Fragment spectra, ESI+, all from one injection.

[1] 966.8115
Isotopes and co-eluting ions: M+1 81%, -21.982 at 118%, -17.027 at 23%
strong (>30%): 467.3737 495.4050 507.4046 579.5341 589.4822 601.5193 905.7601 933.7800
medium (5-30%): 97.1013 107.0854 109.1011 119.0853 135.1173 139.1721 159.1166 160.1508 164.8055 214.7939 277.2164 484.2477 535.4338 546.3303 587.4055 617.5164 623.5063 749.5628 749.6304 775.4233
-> Tentative composition C59H109NNaO7+. This ion alone may not settle the call. Estimated probability 0.56. RT = 10.4 min Collision energy 35.
Peaks: 749.6304 C46H85O7+ | 601.5193 C39H69O4+ | 507.4046 C31H55O5+ | 495.4050 C30H55O5+ | 467.3737 C28H51O5+ | 277.2164 C18H29O2+ | 159.1166 C12H15+ | 135.1173 C10H15+ | 119.0853 C9H11+ | 109.1011 C8H13+ | 107.0854 C8H11+ | 97.1013 C7H13+

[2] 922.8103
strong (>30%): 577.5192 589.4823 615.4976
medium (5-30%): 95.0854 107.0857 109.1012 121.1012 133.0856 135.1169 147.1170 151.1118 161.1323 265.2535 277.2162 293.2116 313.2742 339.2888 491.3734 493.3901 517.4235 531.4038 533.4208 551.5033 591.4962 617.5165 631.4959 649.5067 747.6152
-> Fragments with one fitting formula: 161.1323 C12H17+, 151.1118 C10H15O+, 147.1170 C11H15+, 135.1169 C10H15+, 133.0856 C6H13O3+, 121.1012 C9H13+, 109.1012 C8H13+, 107.0857 C8H11+, 95.0854 C7H11+. RT = 10.4 min Collision energy 35.

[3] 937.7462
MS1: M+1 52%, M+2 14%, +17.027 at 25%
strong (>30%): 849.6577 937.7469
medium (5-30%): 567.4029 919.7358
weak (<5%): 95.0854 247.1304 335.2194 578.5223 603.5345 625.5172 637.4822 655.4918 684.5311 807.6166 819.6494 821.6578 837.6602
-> Tentative composition C57H102NaO8+. RT = 10.4 min Collision energy 35.
Peaks: 937.7469 precursor | 919.7358 C57H100NaO7+ (loss of H2O) | 849.6577 C52H90NaO7+ (loss of C5H12O) | 567.4029 C34H56NaO5+ | 247.1304 C13H20NaO3+

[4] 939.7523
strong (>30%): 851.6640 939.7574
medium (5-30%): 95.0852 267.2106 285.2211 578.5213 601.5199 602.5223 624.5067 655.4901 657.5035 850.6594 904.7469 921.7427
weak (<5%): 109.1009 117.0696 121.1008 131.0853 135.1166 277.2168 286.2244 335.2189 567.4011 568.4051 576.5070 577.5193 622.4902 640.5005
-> Tentative composition C57H102NaO8+. The selected precursor is its M+2 isotope peak. The spectrum may be mixed. RT = 10.4 min Collision energy 35.

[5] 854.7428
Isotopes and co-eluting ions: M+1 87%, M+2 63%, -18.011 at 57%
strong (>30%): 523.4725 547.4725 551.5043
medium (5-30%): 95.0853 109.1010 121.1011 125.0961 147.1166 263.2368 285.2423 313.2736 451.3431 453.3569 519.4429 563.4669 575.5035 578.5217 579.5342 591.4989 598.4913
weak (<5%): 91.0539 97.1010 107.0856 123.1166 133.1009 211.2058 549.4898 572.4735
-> Fragments with one fitting formula: 147.1166 C11H15+, 125.0961 C8H13O+, 121.1011 C9H13+, 109.1010 C8H13+, 95.0853 C7H11+. RT = 10.4 min Collision energy 35.

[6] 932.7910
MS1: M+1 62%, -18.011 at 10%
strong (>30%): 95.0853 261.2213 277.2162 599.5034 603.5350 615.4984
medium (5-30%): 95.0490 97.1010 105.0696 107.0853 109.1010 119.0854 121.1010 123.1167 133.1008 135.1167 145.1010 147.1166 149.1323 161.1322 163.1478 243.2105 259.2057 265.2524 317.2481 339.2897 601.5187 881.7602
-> C57H106NO8+; most likely C57H102O8 as [M+NH4]+. No structure assigned. Likely class: Glycerolipids. Estimated probability 0.97. RT = 10.4 min Collision energy 35.
Peaks: 615.4984 C39H67O5+ | 603.5350 C39H71O4+ | 601.5187 C39H69O4+ | 599.5034 C39H67O4+ | 339.2897 C21H39O3+ | 317.2481 C21H33O2+ | 277.2162 C18H29O2+ | 265.2524 C18H33O+ | 261.2213 C18H29O+ | 259.2057 C18H27O+ | 243.2105 C18H27+ | 163.1478 C12H19+ | 161.1322 C12H17+ | 149.1323 C11H17+ | 147.1166 C11H15+ | 145.1010 C11H13+ | 135.1167 C10H15+ | 133.1008 C10H13+ | 123.1167 C9H15+ | 121.1010 C9H13+ | 119.0854 C9H11+ | 109.1010 C8H13+ | 107.0853 C8H11+ | 105.0696 C8H9+ | 97.1010 C7H13+ | 95.0853 C7H11+ | 95.0490 C6H7O+

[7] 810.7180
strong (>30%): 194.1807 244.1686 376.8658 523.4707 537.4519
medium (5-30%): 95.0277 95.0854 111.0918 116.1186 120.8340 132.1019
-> Tentative composition C49H96NO7+. A better scan would help confirm this. Estimated probability 0.78. RT = 10.4 min Collision energy 35.
Peaks: 537.4519 C33H61O5+ | 523.4707 C33H63O4+ | 244.1686 C16H22NO+ | 132.1019 C6H14NO2+ | 95.0854 C7H11+

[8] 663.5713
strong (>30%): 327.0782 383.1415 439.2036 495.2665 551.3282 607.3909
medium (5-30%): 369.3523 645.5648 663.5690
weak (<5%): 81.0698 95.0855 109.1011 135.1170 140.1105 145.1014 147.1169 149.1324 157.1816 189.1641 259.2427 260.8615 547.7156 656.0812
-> The ion is C45H75O3+. A better scan would help confirm this. Some main peaks are unassigned, so the spectrum may be mixed. The spectrum may be mixed. RT = 10.4 min Collision energy 35.

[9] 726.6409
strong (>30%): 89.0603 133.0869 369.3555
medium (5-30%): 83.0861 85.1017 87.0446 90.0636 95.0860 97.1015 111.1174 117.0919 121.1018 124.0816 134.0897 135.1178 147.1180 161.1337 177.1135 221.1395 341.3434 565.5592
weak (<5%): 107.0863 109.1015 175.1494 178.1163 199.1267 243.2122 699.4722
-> Fragments with one fitting formula: 111.1174 C8H15+, 97.1015 C7H13+, 95.0860 C7H11+, 89.0603 C4H9O2+, 87.0446 C4H7O2+, 85.1017 C6H13+. Possible markers: 89.0603 (polyethylene glycol unit). The spectrum may be mixed. RT = 10.4 min Collision energy 35.

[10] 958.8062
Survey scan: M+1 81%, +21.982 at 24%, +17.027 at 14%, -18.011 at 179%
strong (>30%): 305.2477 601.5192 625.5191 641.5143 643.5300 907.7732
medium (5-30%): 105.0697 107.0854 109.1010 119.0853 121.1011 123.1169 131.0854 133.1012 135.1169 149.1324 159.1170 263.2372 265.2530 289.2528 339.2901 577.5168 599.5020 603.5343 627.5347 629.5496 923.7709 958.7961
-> Fragments with one fitting formula: 159.1170 C12H15+, 149.1324 C11H17+, 135.1169 C10H15+, 133.1012 C10H13+, 131.0854 C10H11+, 123.1169 C9H15+, 121.1011 C9H13+, 119.0853 C9H11+, 109.1010 C8H13+, 107.0854 C8H11+, 105.0697 C8H9+. RT = 10.4 min Collision energy 35.

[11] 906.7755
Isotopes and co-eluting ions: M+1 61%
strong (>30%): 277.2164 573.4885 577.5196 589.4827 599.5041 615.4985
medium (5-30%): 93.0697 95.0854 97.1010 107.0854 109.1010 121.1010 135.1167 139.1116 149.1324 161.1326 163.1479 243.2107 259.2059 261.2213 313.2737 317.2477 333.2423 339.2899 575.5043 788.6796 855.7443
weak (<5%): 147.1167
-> Tentative composition C55H104NO8+. RT = 10.4 min Collision energy 35.
Peaks: 589.4827 C37H65O5+ | 577.5196 C37H69O4+ | 575.5043 C37H67O4+ | 573.4885 C37H65O4+ | 339.2899 C21H39O3+ | 333.2423 C21H33O3+ | 317.2477 C21H33O2+ | 313.2737 C19H37O3+ | 277.2164 C18H29O2+ | 261.2213 C18H29O+ | 259.2059 C18H27O+ | 243.2107 C18H27+ | 163.1479 C12H19+ | 161.1326 C12H17+ | 149.1324 C11H17+ | 147.1167 C11H15+ | 139.1116 C9H15O+ | 135.1167 C10H15+ | 121.1010 C9H13+ | 109.1010 C8H13+ | 107.0854 C8H11+ | 97.1010 C7H13+ | 95.0854 C7H11+ | 93.0697 C7H9+

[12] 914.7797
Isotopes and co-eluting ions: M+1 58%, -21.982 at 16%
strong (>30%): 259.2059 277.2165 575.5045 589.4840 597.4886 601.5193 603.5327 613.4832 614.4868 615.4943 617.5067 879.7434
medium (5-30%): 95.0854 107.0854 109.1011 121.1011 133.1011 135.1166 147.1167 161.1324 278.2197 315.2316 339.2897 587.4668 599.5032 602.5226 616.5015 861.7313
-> Tentative composition C57H104NO7+. RT = 10.4 min Collision energy 35.
Peaks: 879.7434 C57H99O6+ (loss of H2O + NH3) | 861.7313 C57H97O5+ (loss of 2 H2O + NH3) | 613.4832 C39H65O5+ | 603.5327 C39H71O4+ | 601.5193 C39H69O4+ | 599.5032 C39H67O4+ | 597.4886 C39H65O4+ | 589.4840 C37H65O5+ | 587.4668 C37H63O5+ | 575.5045 C37H67O4+ | 339.2897 C21H39O3+ | 315.2316 C21H31O2+ | 277.2165 C18H29O2+ | 259.2059 C18H27O+ | 161.1324 C12H17+ | 147.1167 C11H15+ | 135.1166 C10H15+ | 133.1011 C10H13+ | 121.1011 C9H13+ | 109.1011 C8H13+ | 107.0854 C8H11+ | 95.0854 C7H11+

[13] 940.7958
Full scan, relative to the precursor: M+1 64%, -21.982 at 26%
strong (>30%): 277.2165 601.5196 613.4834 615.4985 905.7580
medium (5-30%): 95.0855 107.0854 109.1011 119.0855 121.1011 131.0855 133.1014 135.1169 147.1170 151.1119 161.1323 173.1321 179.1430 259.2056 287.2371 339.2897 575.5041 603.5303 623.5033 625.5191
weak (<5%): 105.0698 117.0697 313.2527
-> Tentative composition C59H106NO7+. RT = 10.4 min Collision energy 35.
Peaks: 905.7580 C59H101O6+ (loss of H2O + NH3) | 625.5191 C41H69O4+ | 623.5033 C41H67O4+ | 615.4985 C39H67O5+ | 613.4834 C39H65O5+ | 601.5196 C39H69O4+ | 575.5041 C37H67O4+ | 339.2897 C21H39O3+ | 287.2371 C20H31O+ | 277.2165 C18H29O2+ | 259.2056 C18H27O+ | 179.1430 C12H19O+ | 173.1321 C13H17+ | 161.1323 C12H17+ | 151.1119 C10H15O+ | 147.1170 C11H15+ | 135.1169 C10H15+ | 133.1014 C10H13+ | 131.0855 C10H11+ | 121.1011 C9H13+ | 119.0855 C9H11+ | 117.0697 C9H9+ | 109.1011 C8H13+ | 107.0854 C8H11+ | 105.0698 C8H9+ | 95.0855 C7H11+

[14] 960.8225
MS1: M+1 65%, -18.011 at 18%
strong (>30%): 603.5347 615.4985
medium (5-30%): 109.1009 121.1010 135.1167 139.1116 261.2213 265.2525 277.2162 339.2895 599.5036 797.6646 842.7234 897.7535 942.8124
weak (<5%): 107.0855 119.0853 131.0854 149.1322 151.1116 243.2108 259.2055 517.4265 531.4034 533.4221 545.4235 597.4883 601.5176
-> Tentative composition C59H110NO8+. RT = 10.4 min Collision energy 35.
Peaks: 942.8124 C59H108NO7+ (loss of H2O) | 897.7535 C57H101O7+ (loss of C2H9NO) | 842.7234 C53H96NO6+ | 615.4985 C39H67O5+ | 603.5347 C39H71O4+ | 601.5176 C39H69O4+ | 599.5036 C39H67O4+ | 531.4034 C33H55O5+ | 517.4265 C33H57O4+ | 339.2895 C21H39O3+ | 277.2162 C18H29O2+ | 265.2525 C18H33O+ | 261.2213 C18H29O+ | 151.1116 C10H15O+ | 149.1322 C11H17+ | 139.1116 C9H15O+ | 135.1167 C10H15+ | 131.0854 C10H11+ | 121.1010 C9H13+ | 119.0853 C9H11+ | 109.1009 C8H13+ | 107.0855 C8H11+

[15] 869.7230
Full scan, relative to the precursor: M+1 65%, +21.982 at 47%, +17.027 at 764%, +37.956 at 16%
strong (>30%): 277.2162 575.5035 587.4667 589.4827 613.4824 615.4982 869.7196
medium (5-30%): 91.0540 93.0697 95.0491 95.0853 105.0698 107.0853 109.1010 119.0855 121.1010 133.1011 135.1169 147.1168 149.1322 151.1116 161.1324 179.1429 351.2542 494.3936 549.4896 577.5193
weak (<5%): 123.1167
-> Tentative composition C53H98NaO7+. RT = 10.4 min Collision energy 35.
Peaks: 869.7196 precursor | 615.4982 C39H67O5+ | 589.4827 C37H65O5+ | 587.4667 C37H63O5+ | 577.5193 C37H69O4+ | 575.5035 C37H67O4+ | 549.4896 C35H65O4+ | 351.2542 C21H35O4+ | 277.2162 C18H29O2+ | 179.1429 C12H19O+ | 161.1324 C12H17+ | 151.1116 C10H15O+ | 149.1322 C11H17+ | 147.1168 C11H15+ | 135.1169 C10H15+ | 133.1011 C10H13+ | 123.1167 C9H15+ | 121.1010 C9H13+ | 119.0855 C9H11+ | 109.1010 C8H13+ | 107.0853 C8H11+ | 105.0698 C8H9+ | 95.0853 C7H11+ | 95.0491 C6H7O+ | 93.0697 C7H9+ | 91.0540 C7H7+

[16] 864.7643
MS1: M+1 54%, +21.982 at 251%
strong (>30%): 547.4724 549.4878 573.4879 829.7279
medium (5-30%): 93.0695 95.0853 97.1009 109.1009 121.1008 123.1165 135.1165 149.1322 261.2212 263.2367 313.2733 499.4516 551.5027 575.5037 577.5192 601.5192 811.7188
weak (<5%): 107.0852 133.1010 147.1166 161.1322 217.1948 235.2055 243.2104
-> The ion is C53H102NO7+. Likely class: Glycerolipids. Estimated probability 0.96. RT = 10.4 min Collision energy 35.
Peaks: 829.7279 C53H97O6+ (loss of H2O + NH3) | 811.7188 C53H95O5+ (loss of 2 H2O + NH3) | 577.5192 C37H69O4+ | 575.5037 C37H67O4+ | 551.5027 C35H67O4+ | 549.4878 C35H65O4+ | 547.4724 C35H63O4+ | 313.2733 C19H37O3+ | 263.2367 C18H31O+ | 261.2212 C18H29O+ | 243.2104 C18H27+ | 235.2055 C16H27O+ | 149.1322 C11H17+ | 135.1165 C10H15+ | 133.1010 C10H13+ | 123.1165 C9H15+ | 121.1008 C9H13+ | 109.1009 C8H13+ | 97.1009 C7H13+ | 95.0853 C7H11+ | 93.0695 C7H9+

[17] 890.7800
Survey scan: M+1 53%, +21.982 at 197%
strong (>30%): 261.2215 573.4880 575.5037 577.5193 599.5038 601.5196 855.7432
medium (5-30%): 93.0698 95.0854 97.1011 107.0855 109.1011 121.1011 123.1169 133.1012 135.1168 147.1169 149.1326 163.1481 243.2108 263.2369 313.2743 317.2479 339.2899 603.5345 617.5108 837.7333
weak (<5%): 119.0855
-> C55H104NO7+; most likely C55H100O7 as [M+NH4]+. No structure assigned. Likely class: Glycerolipids. Estimated probability 0.95. RT = 10.4 min Collision energy 35.
Peaks: 855.7432 C55H99O6+ (loss of H2O + NH3) | 837.7333 C55H97O5+ (loss of 2 H2O + NH3) | 603.5345 C39H71O4+ | 601.5196 C39H69O4+ | 577.5193 C37H69O4+ | 575.5037 C37H67O4+ | 573.4880 C37H65O4+ | 339.2899 C21H39O3+ | 317.2479 C21H33O2+ | 313.2743 C19H37O3+ | 263.2369 C18H31O+ | 261.2215 C18H29O+ | 243.2108 C18H27+ | 163.1481 C12H19+ | 149.1326 C11H17+ | 147.1169 C11H15+ | 135.1168 C10H15+ | 133.1012 C10H13+ | 123.1169 C9H15+ | 121.1011 C9H13+ | 119.0855 C9H11+ | 109.1011 C8H13+ | 107.0855 C8H11+ | 97.1011 C7H13+ | 95.0854 C7H11+ | 93.0698 C7H9+

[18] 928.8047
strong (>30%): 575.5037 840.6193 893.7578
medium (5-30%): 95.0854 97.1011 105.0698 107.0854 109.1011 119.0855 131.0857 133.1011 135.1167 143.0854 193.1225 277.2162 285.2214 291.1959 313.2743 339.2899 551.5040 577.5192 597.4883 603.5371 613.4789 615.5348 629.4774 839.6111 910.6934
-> Fragments with one fitting formula: 143.0854 C11H11+, 135.1167 C10H15+, 133.1011 C10H13+, 131.0857 C10H11+, 119.0855 C9H11+, 109.1011 C8H13+, 107.0854 C8H11+, 105.0698 C8H9+, 97.1011 C7H13+, 95.0854 C7H11+. The spectrum may be mixed. RT = 10.4 min Collision energy 35.

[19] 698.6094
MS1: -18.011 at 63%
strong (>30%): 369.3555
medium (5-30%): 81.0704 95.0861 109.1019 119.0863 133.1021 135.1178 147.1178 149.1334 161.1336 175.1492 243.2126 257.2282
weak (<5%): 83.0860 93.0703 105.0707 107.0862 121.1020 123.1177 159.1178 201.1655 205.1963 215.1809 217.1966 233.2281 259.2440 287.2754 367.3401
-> Tentative composition C45H80NO4+. The call may need more than this one scan. Some main peaks are unassigned, so the spectrum may be mixed. RT = 10.4 min Collision energy 35.

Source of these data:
Organism or sample type: Homo sapiens
Acquired on: Obitrap ID-X Tribrid
Decomposition stage: Fresh
Material: tibial bone
Time: 2-10 days (fresh, pre-placement)
Method: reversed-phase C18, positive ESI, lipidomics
Clinical group: deceased body donor
Data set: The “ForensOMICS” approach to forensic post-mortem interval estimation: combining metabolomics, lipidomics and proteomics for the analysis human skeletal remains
